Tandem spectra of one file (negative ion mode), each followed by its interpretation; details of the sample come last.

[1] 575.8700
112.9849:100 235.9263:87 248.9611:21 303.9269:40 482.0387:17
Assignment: Likely inorganic or metal-containing ion. Confidence 0.80. Eluted at 1290 s. CE 25.

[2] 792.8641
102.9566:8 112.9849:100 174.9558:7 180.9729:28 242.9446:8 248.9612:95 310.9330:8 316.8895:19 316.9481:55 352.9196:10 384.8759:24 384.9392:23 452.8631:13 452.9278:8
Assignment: Reads as salt cluster ion (C12H8O20F6Na9-). Confidence 0.64. Eluted at 1289 s. CE 25.

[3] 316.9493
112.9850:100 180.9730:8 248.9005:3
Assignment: Likely inorganic or metal-containing ion. Confidence 0.80. Eluted at 1290 s. CE 25.

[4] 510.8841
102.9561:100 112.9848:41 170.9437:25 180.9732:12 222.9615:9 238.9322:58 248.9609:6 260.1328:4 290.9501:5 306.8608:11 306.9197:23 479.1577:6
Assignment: Likely inorganic or metal-containing ion. Confidence 0.80. Eluted at 1290 s. CE 25.

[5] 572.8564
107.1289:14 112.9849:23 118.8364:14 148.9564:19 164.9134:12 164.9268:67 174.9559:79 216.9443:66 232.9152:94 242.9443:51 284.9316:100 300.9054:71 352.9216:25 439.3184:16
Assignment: Likely inorganic or metal-containing ion. Confidence 0.80. Eluted at 1289 s. CE 25.

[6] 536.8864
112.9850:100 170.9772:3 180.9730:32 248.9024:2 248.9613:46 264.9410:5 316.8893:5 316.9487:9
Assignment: Likely inorganic or metal-containing ion. Confidence 0.80. Eluted at 1289 s. CE 25.

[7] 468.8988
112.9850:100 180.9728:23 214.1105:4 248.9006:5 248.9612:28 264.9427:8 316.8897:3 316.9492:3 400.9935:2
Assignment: Reads as salt cluster ion (C7H3O10F6Na3K-). Confidence 0.67. Eluted at 1290 s. CE 25.

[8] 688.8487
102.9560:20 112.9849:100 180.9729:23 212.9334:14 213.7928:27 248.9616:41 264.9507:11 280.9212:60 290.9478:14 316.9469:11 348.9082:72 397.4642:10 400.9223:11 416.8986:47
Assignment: Likely inorganic or metal-containing ion. Confidence 0.80. Eluted at 1289 s. CE 25.

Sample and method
Organism or sample type: Homo sapiens
Mass spectrometer: ABI Sciex 6600 TripleTOF
Run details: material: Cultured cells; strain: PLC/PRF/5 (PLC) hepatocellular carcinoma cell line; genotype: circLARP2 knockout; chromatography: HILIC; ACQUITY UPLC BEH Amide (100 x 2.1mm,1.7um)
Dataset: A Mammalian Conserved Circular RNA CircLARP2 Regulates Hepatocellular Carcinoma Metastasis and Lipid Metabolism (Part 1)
